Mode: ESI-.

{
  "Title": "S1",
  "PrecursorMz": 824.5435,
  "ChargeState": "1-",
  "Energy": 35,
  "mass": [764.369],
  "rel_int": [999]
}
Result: Best ion formula, uncertain: C45H79NO10P-. Much of the strong signal is not assigned to this ion. Observed at 4887 s.

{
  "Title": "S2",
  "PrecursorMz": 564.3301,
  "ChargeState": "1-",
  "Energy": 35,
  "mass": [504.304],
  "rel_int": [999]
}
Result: Best ion formula, uncertain: C27H51NO9P-. This scan alone may not settle the call. Much of the strong signal is not assigned to this ion. Observed at 4908 s.

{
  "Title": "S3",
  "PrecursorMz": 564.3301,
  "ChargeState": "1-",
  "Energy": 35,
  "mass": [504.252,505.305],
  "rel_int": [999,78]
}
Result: Best ion formula, uncertain: C27H51NO9P-. This scan alone may not settle the call. Observed at 4909 s.

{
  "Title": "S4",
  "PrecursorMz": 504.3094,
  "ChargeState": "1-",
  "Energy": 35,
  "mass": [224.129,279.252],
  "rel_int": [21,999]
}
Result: Best ion formula, uncertain: C25H47NO7P-. This ion alone may not settle the call. Observed at 4909 s.

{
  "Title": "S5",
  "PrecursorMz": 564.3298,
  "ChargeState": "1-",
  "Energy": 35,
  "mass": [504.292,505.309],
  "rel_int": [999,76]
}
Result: Best ion formula, uncertain: C27H51NO9P-. This scan alone may not settle the call. Much of the strong signal is not assigned to this ion. Observed at 4913 s.

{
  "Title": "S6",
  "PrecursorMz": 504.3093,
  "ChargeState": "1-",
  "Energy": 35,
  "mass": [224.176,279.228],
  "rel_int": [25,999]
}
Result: Best ion formula, uncertain: C25H47NO7P-. This ion alone may not settle the call. Observed at 4914 s.

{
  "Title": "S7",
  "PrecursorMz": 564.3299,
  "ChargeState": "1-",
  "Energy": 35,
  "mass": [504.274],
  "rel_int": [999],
  "ion": ["C24H43NO8P- loss of C3H8O"]
}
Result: Best ion formula, uncertain: C27H51NO9P-. This scan alone may not settle the call. Observed at 4928 s.

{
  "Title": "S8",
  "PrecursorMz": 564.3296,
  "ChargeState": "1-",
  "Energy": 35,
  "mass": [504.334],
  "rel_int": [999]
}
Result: Best ion formula, uncertain: C27H51NO9P-. This scan alone may not settle the call. Observed at 4932 s.

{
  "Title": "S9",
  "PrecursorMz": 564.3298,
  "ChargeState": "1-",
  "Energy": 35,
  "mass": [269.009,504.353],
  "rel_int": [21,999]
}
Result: Best ion formula, uncertain: C27H51NO9P-. Observed at 4938 s.

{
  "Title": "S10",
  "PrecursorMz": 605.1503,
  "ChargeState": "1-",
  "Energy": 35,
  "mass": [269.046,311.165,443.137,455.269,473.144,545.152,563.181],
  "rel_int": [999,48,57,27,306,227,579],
  "ion": ["C15H9O5-","C20H23O3-","","","C24H25O10- loss of C4H4O5","",""]
}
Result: Ion C28H29O15-, likely [M-H]- of C28H30O15; structure open. Observed at 4966 s.
Possible structures for C28H30O15 [M-H]- (probability): 16% 6''-Acetylapiin, CC(=O)OCC1OC(Oc2cc(O)c3c(=O)cc(-c4ccc(O)cc4)oc3c2)C(OC2OCC(O)(CO)C2O)C(O)C1O; 84% something else

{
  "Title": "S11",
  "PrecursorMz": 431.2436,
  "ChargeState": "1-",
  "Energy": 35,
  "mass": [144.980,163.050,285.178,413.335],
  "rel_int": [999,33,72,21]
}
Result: Best ion formula, uncertain: C25H35O6-. This scan alone may not settle the call. Much of the strong signal is not assigned to this ion. Observed at 4991 s.

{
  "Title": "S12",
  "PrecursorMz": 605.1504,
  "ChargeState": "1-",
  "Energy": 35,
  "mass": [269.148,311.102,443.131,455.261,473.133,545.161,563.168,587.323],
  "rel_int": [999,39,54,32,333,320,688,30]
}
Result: Best ion formula, uncertain: C28H29O15-. This scan alone may not settle the call. Much of the strong signal is not assigned to this ion. Observed at 4996 s.

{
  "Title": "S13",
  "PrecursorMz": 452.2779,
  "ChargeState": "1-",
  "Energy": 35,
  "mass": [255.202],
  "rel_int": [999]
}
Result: Best ion formula, uncertain: C21H43NO7P-. This scan alone may not settle the call. Much of the strong signal is not assigned to this ion. Observed at 5001 s.

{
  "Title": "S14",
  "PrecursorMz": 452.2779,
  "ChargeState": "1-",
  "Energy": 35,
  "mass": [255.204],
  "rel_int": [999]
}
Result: Best ion formula, uncertain: C21H43NO7P-. This scan alone may not settle the call. Observed at 5005 s.

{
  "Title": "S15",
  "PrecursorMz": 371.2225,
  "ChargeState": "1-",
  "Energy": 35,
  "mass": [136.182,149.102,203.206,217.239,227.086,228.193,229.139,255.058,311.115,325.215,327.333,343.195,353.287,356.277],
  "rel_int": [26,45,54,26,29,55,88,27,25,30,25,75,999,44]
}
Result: Best ion formula, uncertain: C23H31O4-. This scan alone may not settle the call. Much of the strong signal is not assigned to this ion. Observed at 5006 s.

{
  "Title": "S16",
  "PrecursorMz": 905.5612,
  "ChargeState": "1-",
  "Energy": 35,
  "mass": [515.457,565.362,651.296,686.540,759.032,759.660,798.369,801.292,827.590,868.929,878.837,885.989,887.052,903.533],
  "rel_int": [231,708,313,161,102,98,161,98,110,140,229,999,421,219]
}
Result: Best ion formula, uncertain: C42H87N2O14P2-. This ion alone may not settle the call. Much of the strong signal is not assigned to this ion. Observed at 5020 s.

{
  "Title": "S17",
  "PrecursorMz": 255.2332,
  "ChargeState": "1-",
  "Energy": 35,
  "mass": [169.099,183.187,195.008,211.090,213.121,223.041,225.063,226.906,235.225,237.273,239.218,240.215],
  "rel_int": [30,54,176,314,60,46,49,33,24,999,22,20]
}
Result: Best ion formula, uncertain: C16H31O2-. This scan alone may not settle the call. Much of the strong signal is not assigned to this ion. Observed at 5020 s.

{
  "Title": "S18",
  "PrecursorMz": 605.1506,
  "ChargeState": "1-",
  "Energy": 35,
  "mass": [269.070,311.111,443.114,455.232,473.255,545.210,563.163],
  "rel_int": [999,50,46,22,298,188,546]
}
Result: Best ion formula, uncertain: C28H29O15-. This scan alone may not settle the call. Much of the strong signal is not assigned to this ion. Observed at 5024 s.

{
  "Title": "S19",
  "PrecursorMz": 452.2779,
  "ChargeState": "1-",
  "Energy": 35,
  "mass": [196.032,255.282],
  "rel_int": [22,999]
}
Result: Best ion formula, uncertain: C21H43NO7P-. Observed at 5029 s.

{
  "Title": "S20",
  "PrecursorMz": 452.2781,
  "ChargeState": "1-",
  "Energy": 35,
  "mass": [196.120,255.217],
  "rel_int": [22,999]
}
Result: Best ion formula, uncertain: C21H43NO7P-. This scan alone may not settle the call. Observed at 5035 s.

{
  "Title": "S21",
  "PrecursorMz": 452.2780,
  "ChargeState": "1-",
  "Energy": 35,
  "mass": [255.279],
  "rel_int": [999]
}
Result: Best ion formula, uncertain: C21H43NO7P-. This scan alone may not settle the call. Observed at 5041 s.

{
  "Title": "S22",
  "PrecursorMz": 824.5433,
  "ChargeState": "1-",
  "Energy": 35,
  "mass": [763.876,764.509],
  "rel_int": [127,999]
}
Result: Best ion formula, uncertain: C45H79NO10P-. This scan alone may not settle the call. Much of the strong signal is not assigned to this ion. Observed at 5047 s.

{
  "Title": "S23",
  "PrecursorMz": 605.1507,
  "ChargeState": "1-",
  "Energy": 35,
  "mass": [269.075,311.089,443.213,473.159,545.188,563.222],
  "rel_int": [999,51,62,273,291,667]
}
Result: The ion is C28H29O15-. This scan alone may not settle the call. Much of the strong signal is not assigned to this ion. Observed at 5061 s.

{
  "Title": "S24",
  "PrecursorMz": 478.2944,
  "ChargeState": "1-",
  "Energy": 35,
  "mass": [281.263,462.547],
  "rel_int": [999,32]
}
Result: Best ion formula, uncertain: C23H45NO7P-. This scan alone may not settle the call. Observed at 5066 s.

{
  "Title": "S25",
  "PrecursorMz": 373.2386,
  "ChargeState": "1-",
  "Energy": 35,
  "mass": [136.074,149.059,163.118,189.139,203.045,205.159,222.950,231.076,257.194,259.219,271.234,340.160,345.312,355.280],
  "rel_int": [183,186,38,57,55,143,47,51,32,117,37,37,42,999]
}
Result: Best ion formula, uncertain: C23H33O4-. Much of the strong signal is not assigned to this ion. Observed at 5069 s.

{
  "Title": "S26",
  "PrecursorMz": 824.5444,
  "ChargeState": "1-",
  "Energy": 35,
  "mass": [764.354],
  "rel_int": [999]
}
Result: Best ion formula, uncertain: C45H79NO10P-. Much of the strong signal is not assigned to this ion. Observed at 5074 s.

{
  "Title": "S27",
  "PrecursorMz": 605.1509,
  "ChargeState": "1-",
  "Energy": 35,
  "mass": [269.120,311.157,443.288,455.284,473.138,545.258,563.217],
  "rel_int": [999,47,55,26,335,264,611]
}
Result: Best ion formula, uncertain: C28H29O15-. This scan alone may not settle the call. Much of the strong signal is not assigned to this ion. Observed at 5093 s.

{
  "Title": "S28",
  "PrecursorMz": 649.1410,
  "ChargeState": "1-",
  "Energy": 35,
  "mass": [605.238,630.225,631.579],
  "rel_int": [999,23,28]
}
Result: Best ion formula, uncertain: C29H29O17-. This scan alone may not settle the call. Much of the strong signal is not assigned to this ion. Observed at 5093 s.

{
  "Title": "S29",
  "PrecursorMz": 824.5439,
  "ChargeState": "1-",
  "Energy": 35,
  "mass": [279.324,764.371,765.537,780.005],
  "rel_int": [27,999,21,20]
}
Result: Best ion formula, uncertain: C45H79NO10P-. Much of the strong signal is not assigned to this ion. Observed at 5105 s.

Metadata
Listed for the study as a whole: Petroselinum crispum, blank sample
Mass spectrometer: LTQ-FT (Thermo Fisher Scientific)
This injection: treatment: greenhouse grown; cultivar: Paramount; organism: Petroselinum crispum; tissue: shoot
Project: LC-MS analysis of parsley
Accession: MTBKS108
